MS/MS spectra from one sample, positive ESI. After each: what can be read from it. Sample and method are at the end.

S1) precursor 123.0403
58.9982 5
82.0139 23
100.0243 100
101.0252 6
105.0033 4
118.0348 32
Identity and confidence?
Reads as magnesium adduct ion (MgC4H7N2O+). Retention 13 s.

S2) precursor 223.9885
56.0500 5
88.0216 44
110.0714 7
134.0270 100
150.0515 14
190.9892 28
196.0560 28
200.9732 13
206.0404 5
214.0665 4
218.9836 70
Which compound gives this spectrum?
Likely inorganic or metal-containing ion. This scan alone may not settle the call. Retention 13 s.

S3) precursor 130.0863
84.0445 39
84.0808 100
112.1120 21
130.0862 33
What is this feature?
Tentatively Pipecolic acid, O=C(O)C1CCCCN1 (C6H11NO2, [M+H]+). Likely class: Carboxylic acids and derivatives. Retention 14 s.
Candidates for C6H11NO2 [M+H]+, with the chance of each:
  0.69 Pipecolic acid, O=C(O)C1CCCCN1
  0.31 not listed
Annotated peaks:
  84.0445: C4H6NO+
  84.0808: C5H10N+
  130.0862: C6H12NO2+ precursor

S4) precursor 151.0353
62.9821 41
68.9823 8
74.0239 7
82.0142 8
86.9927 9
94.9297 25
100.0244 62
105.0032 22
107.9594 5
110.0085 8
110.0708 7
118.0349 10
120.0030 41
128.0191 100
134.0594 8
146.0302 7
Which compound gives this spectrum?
Reads as magnesium adduct ion (MgC5H7N2O2+). This scan alone may not settle the call. Retention 14 s.

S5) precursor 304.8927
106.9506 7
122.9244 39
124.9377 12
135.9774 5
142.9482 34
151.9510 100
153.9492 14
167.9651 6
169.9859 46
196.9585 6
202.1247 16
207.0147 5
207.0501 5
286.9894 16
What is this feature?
Likely inorganic or metal-containing ion. Retention 14 s.

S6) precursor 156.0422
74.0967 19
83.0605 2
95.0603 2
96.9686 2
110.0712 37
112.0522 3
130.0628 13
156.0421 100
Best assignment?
Likely inorganic or metal-containing ion. This scan alone may not settle the call. Retention 14 s.

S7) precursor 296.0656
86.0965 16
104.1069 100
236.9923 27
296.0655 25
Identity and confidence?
[M+K]+ of C8H20NO6P, probably Glycero-3-phosphocholine, C[N+](C)(C)CCOP(=O)([O-])OCC(O)CO. Likely class: Glycerophospholipids. Retention 16 s.
Candidates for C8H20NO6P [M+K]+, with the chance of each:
  0.87 Glycero-3-phosphocholine, C[N+](C)(C)CCOP(=O)([O-])OCC(O)CO
  0.13 not listed
Annotated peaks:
  86.0965: C5H12N+
  104.1069: C5H14NO+ choline
  236.9923: C5H11KO6P+ (*CCOP(=O)([O-])OCC(O)CO)
  296.0655: C8H20KNO6P+ precursor

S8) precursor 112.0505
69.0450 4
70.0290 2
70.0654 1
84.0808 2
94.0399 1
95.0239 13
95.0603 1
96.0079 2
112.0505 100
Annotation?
[M+H]+ of C4H5N3O, probably Cytosine, N=c1ccnc(O)[nH]1. Likely class: Diazines. Retention 16 s.
Candidates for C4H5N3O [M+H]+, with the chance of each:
  0.76 Cytosine, N=c1ccnc(O)[nH]1
  0.24 not listed
Annotated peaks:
  69.0450: C3H5N2+
  70.0290: C3H4NO+
  94.0399: C4H4N3+
  95.0239: C4H3N2O+
  112.0505: C4H6N3O+ precursor

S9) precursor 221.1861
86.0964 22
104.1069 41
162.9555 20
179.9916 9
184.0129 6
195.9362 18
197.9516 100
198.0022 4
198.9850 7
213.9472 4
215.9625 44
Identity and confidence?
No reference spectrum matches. No formula scored well. Retention 17 s.

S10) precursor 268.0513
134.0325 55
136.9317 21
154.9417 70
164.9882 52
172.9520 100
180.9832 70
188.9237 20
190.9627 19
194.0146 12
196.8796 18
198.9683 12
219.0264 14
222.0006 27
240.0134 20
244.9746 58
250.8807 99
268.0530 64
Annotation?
The ion is C9H15KN3O2S+. Another ion of the same compound would help confirm this. Some main peaks are unassigned, so the spectrum may be mixed. Retention 18 s.

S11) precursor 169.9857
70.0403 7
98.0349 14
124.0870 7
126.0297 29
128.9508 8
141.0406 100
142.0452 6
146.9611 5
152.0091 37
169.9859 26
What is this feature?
Likely inorganic or metal-containing ion. This scan alone may not settle the call. Retention 18 s.

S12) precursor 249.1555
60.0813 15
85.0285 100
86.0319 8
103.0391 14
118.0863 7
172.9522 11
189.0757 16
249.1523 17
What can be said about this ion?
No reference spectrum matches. Ranked ion formulas (unconfirmed): C9H21N4O4+ (score 0.26, explains 52%). Retention 19 s.

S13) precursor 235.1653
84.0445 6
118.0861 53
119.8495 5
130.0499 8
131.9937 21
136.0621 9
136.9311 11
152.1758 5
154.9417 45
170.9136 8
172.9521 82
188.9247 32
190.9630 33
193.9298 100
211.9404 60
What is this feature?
The ion is C10H23N2O4+. Some main peaks are unassigned, so the spectrum may be mixed. Retention 20 s.

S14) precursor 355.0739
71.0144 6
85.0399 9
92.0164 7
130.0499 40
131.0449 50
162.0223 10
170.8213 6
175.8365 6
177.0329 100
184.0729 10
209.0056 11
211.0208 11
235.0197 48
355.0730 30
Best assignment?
[M+H]+ of C10H18N4O6S2; probably Cys-Gly disulfide, NC(CSSCC(N)C(=O)NCC(=O)O)C(=O)NCC(=O)O or a near isomer. Likely class: Carboxylic acids and derivatives. Retention 22 s.
Candidates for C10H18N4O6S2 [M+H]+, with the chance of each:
  0.72 Cys-Gly disulfide, NC(CSSCC(N)C(=O)NCC(=O)O)C(=O)NCC(=O)O
  0.28 not listed
Annotated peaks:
  85.0399: C3H5N2O+
  92.0164: C2H6NOS+
  130.0499: C5H8NO3+
  131.0449: C4H7N2O3+
  162.0223: C5H8NO3S+
  177.0329: C5H9N2O3S+
  209.0056: C5H9N2O3S2+
  211.0208: C5H11N2O3S2+
  235.0197: C7H11N2O3S2+
  355.0730: C10H19N4O6S2+ precursor

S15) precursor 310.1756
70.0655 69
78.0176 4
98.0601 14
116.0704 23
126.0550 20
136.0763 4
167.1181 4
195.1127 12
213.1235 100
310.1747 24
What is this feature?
[M+H]+ of C15H23N3O4; probably Pro-Pro-Pro, O=C(O)C1CCCN1C(=O)C1CCCN1C(=O)C1CCCN1 or a near isomer. Likely class: Polypeptides. Retention 24 s.
Candidates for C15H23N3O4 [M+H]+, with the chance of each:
  0.79 Pro-Pro-Pro, O=C(O)C1CCCN1C(=O)C1CCCN1C(=O)C1CCCN1
  0.21 not listed
Annotated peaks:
  70.0655: C4H8N+
  78.0176: CH4NO3+
  98.0601: C5H8NO+
  116.0704: C5H10NO2+
  126.0550: C6H8NO2+
  136.0763: C8H10NO+
  167.1181: C9H15N2O+
  195.1127: C10H15N2O2+
  213.1235: C10H17N2O3+
  310.1747: C15H24N3O4+ precursor

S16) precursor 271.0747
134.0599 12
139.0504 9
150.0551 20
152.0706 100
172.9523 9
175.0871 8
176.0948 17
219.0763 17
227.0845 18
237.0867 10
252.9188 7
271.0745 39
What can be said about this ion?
Tentatively Cc1ncc(CO)c(C2NC(C(=O)O)CS2)c1O (C11H14N2O4S, [M+H]+). Retention 24 s.
Candidates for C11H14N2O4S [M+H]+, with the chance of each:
  0.54 Cc1ncc(CO)c(C2NC(C(=O)O)CS2)c1O
  0.07 Cc1ncc(CO)c(C=NC(CS)C(=O)O)c1O (in silico)
  0.39 not listed
Annotated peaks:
  134.0599: C8H8NO+
  139.0504: C6H7N2O2+
  150.0551: C8H8NO2+
  152.0706: C8H10NO2+
  175.0871: C10H11N2O+
  176.0948: C10H12N2O+•
  219.0763: C11H11N2O3+
  227.0845: C10H15N2O2S+
  237.0867: C11H13N2O4+
  271.0745: C11H15N2O4S+ precursor

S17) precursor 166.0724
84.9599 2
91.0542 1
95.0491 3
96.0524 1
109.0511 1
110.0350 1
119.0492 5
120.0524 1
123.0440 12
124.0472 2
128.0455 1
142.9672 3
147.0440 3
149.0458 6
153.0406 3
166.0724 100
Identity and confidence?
Ion formula probably C6H8N5O+. Retention 26 s.

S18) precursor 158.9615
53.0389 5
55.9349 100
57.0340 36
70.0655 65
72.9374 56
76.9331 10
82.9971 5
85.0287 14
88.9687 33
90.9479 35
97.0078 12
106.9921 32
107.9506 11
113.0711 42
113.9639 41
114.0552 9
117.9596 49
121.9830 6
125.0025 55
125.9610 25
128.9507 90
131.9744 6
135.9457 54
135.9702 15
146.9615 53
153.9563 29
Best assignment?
Likely inorganic or metal-containing ion. Retention 27 s.

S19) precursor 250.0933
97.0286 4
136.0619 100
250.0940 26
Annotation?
The ion is C10H12N5O3+. Retention 27 s.
Candidates, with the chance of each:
  0.30 Adenosine, Nc1ncnc2c1ncn2C1OC(CO)C(O)C1O as [M+H-H2O]+
  0.07 Nc1ncnc2c1ncn2C1OC(CO)=CC1O as [M+H]+
  0.05 5-(6-aminopurin-9-yl)-3-hydroxyoxolane-2-carbaldehyde, Nc1ncnc2c1ncn2C1CC(O)C(C=O)O1 as [M+H]+
  0.58 not listed
Annotated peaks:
  97.0286: C5H5O2+
  136.0619: C5H6N5+
  250.0940: C10H12N5O3+ precursor

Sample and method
Organism: Mus musculus
Instrument: Q Exactive
This injection: extract: methanol-water (1:1); sex: female; method: C18 reverse phase, positive ESI, Q Exactive; material: vagina
Study: ABX 3D Mouse Plates 17-21
Keywords: Antibiotics, mouse models
